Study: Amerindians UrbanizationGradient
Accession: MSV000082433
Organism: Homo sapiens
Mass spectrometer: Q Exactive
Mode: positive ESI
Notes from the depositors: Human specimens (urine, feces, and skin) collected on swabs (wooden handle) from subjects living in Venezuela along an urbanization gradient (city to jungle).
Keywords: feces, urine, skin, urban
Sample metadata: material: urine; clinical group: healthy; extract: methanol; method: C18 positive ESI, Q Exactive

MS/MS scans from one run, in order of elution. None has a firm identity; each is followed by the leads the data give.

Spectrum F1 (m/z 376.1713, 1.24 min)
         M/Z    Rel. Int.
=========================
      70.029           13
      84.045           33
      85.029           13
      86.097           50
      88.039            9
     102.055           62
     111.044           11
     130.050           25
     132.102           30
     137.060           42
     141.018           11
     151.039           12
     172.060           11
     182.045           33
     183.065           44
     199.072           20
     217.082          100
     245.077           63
Tentatively Asp-Glu-Leu, CC(C)CC(NC(=O)C(CCC(=O)O)NC(=O)C(N)CC(=O)O)C(=O)O or a related isomer (C15H25N3O8, [M+H]+). Estimated probability 0.50.
Possible structures for C15H25N3O8 [M+H]+ (probability): Asp-Glu-Ile, CCC(C)C(NC(=O)C(CCC(=O)O)NC(=O)C(N)CC(=O)O)C(=O)O: 0.09; Asp-Glu-Leu, CC(C)CC(NC(=O)C(CCC(=O)O)NC(=O)C(N)CC(=O)O)C(=O)O: 0.08; not listed: 0.83
Peak formulas, by exact mass: 245.077 = C9H13N2O6+; 217.082 = C8H13N2O5+; 199.072 = C8H11N2O4+; 183.065 = C9H11O4+; 182.045 = C8H8NO4+; 172.060 = C7H10NO4+; 151.039 = C8H7O3+; 141.018 = C6H5O4+; 137.060 = C8H9O2+; 132.102 = C6H14NO2+; 130.050 = C5H8NO3+; 111.044 = C6H7O2+; 102.055 = C4H8NO2+; 88.039 = C3H6NO2+; 86.097 = C5H12N+; 85.029 = C4H5O2+; 84.045 = C4H6NO+; 70.029 = C3H4NO+

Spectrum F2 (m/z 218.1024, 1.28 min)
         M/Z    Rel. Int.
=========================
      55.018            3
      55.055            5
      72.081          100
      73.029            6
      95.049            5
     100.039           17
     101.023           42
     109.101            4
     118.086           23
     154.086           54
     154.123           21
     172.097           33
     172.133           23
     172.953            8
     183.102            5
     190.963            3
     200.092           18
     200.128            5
Tentatively 2-(3-carboxypropanoylamino)-3-methylbutanoic acid, CC(C)C(NC(=O)CCC(=O)O)C(=O)O (C9H15NO5, [M+H]+). Class: Carboxylic acids and derivatives. Estimated probability 0.68.
Possible structures for C9H15NO5 [M+H]+ (probability): 2-(3-carboxypropanoylamino)-3-methylbutanoic acid, CC(C)C(NC(=O)CCC(=O)O)C(=O)O: 0.68; N-(3-carboxypropanoyl)-norvaline, CCCC(NC(=O)CCC(=O)O)C(=O)O: 0.04; not listed: 0.28
Peak formulas, by exact mass: 200.092 = C9H14NO4+; 172.097 = C8H14NO3+; 154.086 = C8H12NO2+; 118.086 = C5H12NO2+; 109.101 = C8H13+; 101.023 = C4H5O3+; 100.039 = C4H6NO2+; 95.049 = C6H7O+; 73.029 = C3H5O2+; 72.081 = C4H10N+; 55.055 = C4H7+

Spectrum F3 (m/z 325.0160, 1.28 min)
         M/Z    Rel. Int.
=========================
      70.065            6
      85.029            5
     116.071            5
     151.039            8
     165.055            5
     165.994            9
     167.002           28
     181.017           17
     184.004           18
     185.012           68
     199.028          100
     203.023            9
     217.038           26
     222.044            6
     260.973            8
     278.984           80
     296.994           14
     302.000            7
Likely metal adduct ion. Estimated probability 0.54.

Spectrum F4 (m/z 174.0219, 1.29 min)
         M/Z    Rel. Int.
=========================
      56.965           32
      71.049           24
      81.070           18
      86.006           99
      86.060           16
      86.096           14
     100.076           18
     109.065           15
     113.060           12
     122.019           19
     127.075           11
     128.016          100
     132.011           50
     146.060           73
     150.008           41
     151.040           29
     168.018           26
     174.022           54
Likely formula C6H7NO3S ([M+H]+, ion C6H8NO3S+).

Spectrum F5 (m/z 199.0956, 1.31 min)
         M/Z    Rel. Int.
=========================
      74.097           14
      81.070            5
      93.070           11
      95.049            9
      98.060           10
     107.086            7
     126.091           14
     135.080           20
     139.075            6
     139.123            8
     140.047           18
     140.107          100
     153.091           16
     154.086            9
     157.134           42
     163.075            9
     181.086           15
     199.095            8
Best ion formula, uncertain: C10H15O4+. Some main peaks are unassigned, so the spectrum may be mixed.

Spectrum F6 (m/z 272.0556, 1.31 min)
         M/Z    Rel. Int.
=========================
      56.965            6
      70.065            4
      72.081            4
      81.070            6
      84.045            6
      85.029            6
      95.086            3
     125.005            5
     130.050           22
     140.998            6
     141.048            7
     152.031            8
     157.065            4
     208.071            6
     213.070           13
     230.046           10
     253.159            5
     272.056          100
Likely formula C9H15NO5S ([M+Na]+, ion C9H15NNaO5S+). Class: Carboxylic acids and derivatives. This ion alone may not settle the call. Estimated probability 0.88.
Peak formulas, by exact mass: 272.056 = C9H15NNaO5S+ (precursor); 230.046 = C7H13NNaO4S+; 157.065 = C6H14NaOS+; 152.031 = C5H7NNaO3+; 140.998 = C4H6NaO2S+; 130.050 = C5H8NO3+; 125.005 = C6H5OS+; 95.086 = C7H11+; 85.029 = C4H5O2+; 84.045 = C4H6NO+; 81.070 = C6H9+; 72.081 = C4H10N+; 70.065 = C4H8N+

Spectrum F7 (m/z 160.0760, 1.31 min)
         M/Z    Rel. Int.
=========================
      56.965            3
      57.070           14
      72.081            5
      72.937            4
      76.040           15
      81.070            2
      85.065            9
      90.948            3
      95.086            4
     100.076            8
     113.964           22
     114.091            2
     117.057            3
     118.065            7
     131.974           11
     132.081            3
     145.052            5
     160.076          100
Best ion formula, uncertain: C10H10NO+. This spectrum alone may not be enough to confirm it.

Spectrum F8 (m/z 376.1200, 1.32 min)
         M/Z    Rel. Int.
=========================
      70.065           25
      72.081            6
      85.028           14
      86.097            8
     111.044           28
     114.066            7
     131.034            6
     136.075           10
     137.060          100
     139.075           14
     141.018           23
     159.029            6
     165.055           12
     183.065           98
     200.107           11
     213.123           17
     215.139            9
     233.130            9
Small ions: 86.097 C5H12N+, 85.028 C4H5O2+, 72.081 C4H10N+, 70.065 C4H8N+. Possible markers: 70.065 (proline immonium).

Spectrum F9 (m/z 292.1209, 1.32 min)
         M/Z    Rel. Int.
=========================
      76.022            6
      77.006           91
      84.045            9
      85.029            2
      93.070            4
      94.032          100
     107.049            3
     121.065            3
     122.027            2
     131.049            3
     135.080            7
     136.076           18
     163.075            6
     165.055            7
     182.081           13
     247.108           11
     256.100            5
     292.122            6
Candidate ion formulas, none certain: C12H22NO5S+ (score 0.67, explains 94%). If right, neutral C12H21NO5S, [M+H]+. If C12H22NO5S+: fragments: 256.100 C12H18NO3S+, 182.081 C9H12NO3+, 165.055 C9H9O3+, 163.075 C10H11O2+, 136.076 C8H10NO+, 135.080 C9H11O+, 94.032 C2H8NOS+, 84.045 C4H6NO+, 77.006 C2H5OS+, 76.022 C2H6NS+.

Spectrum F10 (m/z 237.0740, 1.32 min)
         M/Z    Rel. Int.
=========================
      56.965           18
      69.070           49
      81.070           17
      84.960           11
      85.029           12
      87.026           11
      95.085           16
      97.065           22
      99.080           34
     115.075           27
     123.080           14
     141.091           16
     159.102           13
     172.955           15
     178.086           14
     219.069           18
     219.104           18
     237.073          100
Likely formula C10H14O5 ([M+Na]+, ion C10H14NaO5+). A better scan would help confirm this. Estimated probability 0.87.
Peak formulas, by exact mass: 237.073 = C10H14NaO5+ (precursor); 141.091 = C8H13O2+; 123.080 = C8H11O+; 115.075 = C6H11O2+; 99.080 = C6H11O+; 97.065 = C6H9O+; 95.085 = C7H11+; 85.029 = C4H5O2+; 81.070 = C6H9+; 69.070 = C5H9+

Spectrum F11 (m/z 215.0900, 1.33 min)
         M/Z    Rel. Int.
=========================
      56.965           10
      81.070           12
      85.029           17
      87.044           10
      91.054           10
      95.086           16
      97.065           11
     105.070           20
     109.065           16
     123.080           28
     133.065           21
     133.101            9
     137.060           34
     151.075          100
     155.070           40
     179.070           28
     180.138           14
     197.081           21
Likely formula C10H14O5 ([M+H]+, ion C10H15O5+). Estimated probability 0.78.
Peak formulas, by exact mass: 197.081 = C10H13O4+; 179.070 = C10H11O3+; 155.070 = C8H11O3+; 151.075 = C9H11O2+; 137.060 = C8H9O2+; 133.065 = C9H9O+; 123.080 = C8H11O+; 109.065 = C7H9O+; 105.070 = C8H9+; 97.065 = C6H9O+; 95.086 = C7H11+; 91.054 = C7H7+; 87.044 = C4H7O2+; 85.029 = C4H5O2+; 81.070 = C6H9+

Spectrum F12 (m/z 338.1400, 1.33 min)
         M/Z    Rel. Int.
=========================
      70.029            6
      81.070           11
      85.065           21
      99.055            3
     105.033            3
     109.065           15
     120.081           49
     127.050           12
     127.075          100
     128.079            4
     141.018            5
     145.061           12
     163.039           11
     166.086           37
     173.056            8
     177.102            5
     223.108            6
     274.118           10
Small ions: 145.061 C5H9N2O3+, 127.050 C5H7N2O2+, 120.081 C8H10N+, 81.070 C6H9+, 70.029 C3H4NO+. Possible markers: 120.081 (phenylalanine immonium).

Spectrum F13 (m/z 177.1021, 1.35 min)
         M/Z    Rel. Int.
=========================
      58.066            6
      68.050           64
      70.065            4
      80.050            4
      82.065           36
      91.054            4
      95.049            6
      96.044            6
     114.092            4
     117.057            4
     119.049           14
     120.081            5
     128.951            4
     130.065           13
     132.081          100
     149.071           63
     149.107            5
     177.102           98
Best ion formula, uncertain: C10H13N2O+. Estimated probability 0.55.
Peak formulas, by exact mass: 177.102 = C10H13N2O+ (precursor); 149.107 = C9H13N2+; 149.071 = C8H9N2O+; 132.081 = C9H10N+; 130.065 = C9H8N+; 120.081 = C8H10N+; 119.049 = C8H7O+; 96.044 = C5H6NO+; 95.049 = C6H7O+; 91.054 = C7H7+; 82.065 = C5H8N+; 68.050 = C4H6N+; 58.066 = C3H8N+

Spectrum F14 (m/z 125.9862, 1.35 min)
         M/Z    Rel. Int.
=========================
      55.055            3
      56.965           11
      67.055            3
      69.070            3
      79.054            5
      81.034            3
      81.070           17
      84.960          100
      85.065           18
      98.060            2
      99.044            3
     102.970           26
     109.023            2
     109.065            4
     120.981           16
Reads as calcium adduct ion (CaC3H4NO2+). Estimated probability 0.67.

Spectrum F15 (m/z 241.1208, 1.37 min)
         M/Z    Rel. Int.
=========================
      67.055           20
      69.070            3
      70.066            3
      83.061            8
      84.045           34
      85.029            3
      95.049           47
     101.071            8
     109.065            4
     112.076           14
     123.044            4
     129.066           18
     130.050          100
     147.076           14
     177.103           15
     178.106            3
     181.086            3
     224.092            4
Small ions: 83.061 C4H7N2+, 67.055 C5H7+.

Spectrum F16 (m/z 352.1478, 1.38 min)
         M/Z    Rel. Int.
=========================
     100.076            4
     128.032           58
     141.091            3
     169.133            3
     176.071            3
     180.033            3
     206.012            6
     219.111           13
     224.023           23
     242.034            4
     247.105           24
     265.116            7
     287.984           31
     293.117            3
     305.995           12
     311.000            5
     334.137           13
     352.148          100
Likely formula C14H23N3O6 ([M+Na]+, ion C14H23N3NaO6+). Estimated probability 0.87.
Peak formulas, by exact mass: 352.148 = C14H23N3NaO6+ (precursor); 334.137 = C14H21N3NaO5+; 265.116 = C11H18N2NaO4+; 247.105 = C11H16N2NaO3+; 219.111 = C10H16N2NaO2+; 176.071 = C10H10NO2+; 169.133 = C9H17N2O+; 141.091 = C8H13O2+; 128.032 = C3H7NNaO3+; 100.076 = C5H10NO+

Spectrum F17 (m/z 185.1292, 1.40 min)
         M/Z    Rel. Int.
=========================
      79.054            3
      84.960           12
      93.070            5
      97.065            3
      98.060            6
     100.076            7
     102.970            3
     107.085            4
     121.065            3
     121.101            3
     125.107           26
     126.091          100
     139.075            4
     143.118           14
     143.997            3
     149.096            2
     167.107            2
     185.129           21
Likely N-[3-(2-oxopyrrolidin-1-yl)propyl]acetamide, CC(=O)NCCCN1CCCC1=O (C9H16N2O2, [M+H]+). Class: Pyrrolidines. Estimated probability 0.71.
Possible structures for C9H16N2O2 [M+H]+ (probability): N-[3-(2-oxopyrrolidin-1-yl)propyl]acetamide, CC(=O)NCCCN1CCCC1=O: 0.71; not listed: 0.29
Peak formulas, by exact mass: 185.129 = C9H17N2O2+ (precursor); 143.118 = C7H15N2O+; 126.091 = C7H12NO+; 125.107 = C7H13N2+; 107.085 = C8H11+; 100.076 = C5H10NO+; 98.060 = C5H8NO+; 93.070 = C7H9+

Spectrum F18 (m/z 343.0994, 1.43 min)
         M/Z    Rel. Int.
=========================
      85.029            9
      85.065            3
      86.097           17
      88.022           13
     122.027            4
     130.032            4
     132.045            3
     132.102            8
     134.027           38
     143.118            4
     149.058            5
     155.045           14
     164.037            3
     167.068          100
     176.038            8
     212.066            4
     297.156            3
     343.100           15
Losses from the precursor: C6H8O6 to 167.068. Small ions: 155.045 C6H7N2O3+, 86.097 C5H12N+, 85.029 C4H5O2+. Candidate ion formulas, none certain: C10H20N6NaO2S2+ (score 0.17, explains 97%); C11H23N2O6S2+ (score 0.08, explains 93%).

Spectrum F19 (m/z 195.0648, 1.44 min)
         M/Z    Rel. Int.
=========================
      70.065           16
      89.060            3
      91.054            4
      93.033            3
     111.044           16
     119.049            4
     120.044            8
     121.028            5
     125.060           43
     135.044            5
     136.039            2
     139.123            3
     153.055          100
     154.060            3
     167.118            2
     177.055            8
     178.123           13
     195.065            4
Losses from the precursor: C2H2O to 153.055.

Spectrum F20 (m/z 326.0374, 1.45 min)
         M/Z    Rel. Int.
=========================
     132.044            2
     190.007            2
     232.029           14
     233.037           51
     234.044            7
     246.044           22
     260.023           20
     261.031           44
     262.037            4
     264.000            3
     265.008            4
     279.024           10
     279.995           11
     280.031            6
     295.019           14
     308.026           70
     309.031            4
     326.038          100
Likely Urothion, CSc1c(C(O)CO)sc2nc3nc(N)[nH]c(=O)c3nc12 (C11H11N5O3S2, [M+H]+). Estimated probability 0.74.
Possible structures for C11H11N5O3S2 [M+H]+ (probability): Urothion, CSc1c(C(O)CO)sc2nc3nc(N)[nH]c(=O)c3nc12: 0.74; not listed: 0.26
Peak formulas, by exact mass: 326.038 = C11H12N5O3S2+ (precursor); 308.026 = C11H10N5O2S2+; 295.019 = C10H9N5O2S2+•; 280.031 = C10H10N5OS2+; 279.995 = C9H6N5O2S2+; 279.024 = C10H9N5OS2+•; 261.031 = C10H7N5O2S+•; 260.023 = C10H6N5O2S+; 246.044 = C10H8N5OS+; 234.044 = C9H8N5OS+; 232.029 = C9H6N5OS+

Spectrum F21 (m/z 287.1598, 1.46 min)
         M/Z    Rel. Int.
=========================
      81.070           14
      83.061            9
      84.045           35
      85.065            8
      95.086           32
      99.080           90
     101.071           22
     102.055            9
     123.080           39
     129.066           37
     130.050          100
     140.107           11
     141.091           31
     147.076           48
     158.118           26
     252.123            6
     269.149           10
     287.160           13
Likely formula C13H22N2O5 ([M+H]+, ion C13H23N2O5+). Class: Carboxylic acids and derivatives. Estimated probability 0.82.
Peak formulas, by exact mass: 287.160 = C13H23N2O5+ (precursor); 269.149 = C13H21N2O4+; 252.123 = C13H18NO4+; 158.118 = C8H16NO2+; 147.076 = C5H11N2O3+; 141.091 = C8H13O2+; 140.107 = C8H14NO+; 130.050 = C5H8NO3+; 129.066 = C5H9N2O2+; 123.080 = C8H11O+; 102.055 = C4H8NO2+; 101.071 = C4H9N2O+; 99.080 = C6H11O+; 95.086 = C7H11+; 85.065 = C5H9O+; 84.045 = C4H6NO+; 83.061 = C4H7N2+; 81.070 = C6H9+

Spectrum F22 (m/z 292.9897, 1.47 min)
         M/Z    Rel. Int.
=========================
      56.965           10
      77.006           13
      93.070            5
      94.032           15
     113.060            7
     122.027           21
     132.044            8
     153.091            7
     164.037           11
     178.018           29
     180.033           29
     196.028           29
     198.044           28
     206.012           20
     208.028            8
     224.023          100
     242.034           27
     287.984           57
Reads as calcium adduct ion (CaC10H9N2O4S+). Estimated probability 0.65.

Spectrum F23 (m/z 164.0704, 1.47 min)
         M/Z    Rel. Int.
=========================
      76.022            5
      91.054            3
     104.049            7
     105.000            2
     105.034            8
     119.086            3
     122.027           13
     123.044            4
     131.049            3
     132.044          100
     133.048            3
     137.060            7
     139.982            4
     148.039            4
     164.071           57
Likely formula C9H9NO2 ([M+H]+, ion C9H10NO2+). Estimated probability 0.70.
Peak formulas, by exact mass: 164.071 = C9H10NO2+ (precursor); 148.039 = C8H6NO2+; 137.060 = C8H9O2+; 132.044 = C8H6NO+; 105.034 = C7H5O+; 104.049 = C7H6N+

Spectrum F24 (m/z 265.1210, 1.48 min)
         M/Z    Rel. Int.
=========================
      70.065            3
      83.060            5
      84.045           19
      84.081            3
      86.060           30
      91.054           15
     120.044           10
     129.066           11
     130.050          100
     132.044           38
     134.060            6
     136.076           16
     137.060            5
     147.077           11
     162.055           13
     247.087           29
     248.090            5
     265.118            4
Likely formula C13H16N2O4 ([M+H]+, ion C13H17N2O4+). Estimated probability 0.78.
Possible structures for C13H16N2O4 [M+H]+ (probability): Phenylacetylglutamine, NC(=O)CCC(NC(=O)Cc1ccccc1)C(=O)O: 0.10; not listed: 0.90
Peak formulas, by exact mass: 265.118 = C13H17N2O4+ (precursor); 162.055 = C9H8NO2+; 147.077 = C5H11N2O3+; 137.060 = C8H9O2+; 136.076 = C8H10NO+; 134.060 = C8H8NO+; 132.044 = C8H6NO+; 130.050 = C5H8NO3+; 129.066 = C5H9N2O2+; 120.044 = C7H6NO+; 91.054 = C7H7+; 86.060 = C4H8NO+; 84.045 = C4H6NO+; 83.060 = C4H7N2+

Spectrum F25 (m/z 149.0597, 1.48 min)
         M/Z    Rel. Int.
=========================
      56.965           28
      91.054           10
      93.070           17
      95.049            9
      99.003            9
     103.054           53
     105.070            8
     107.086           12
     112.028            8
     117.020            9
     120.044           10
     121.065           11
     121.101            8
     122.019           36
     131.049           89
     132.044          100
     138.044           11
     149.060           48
Likely formula C9H8O2 ([M+H]+, ion C9H9O2+).
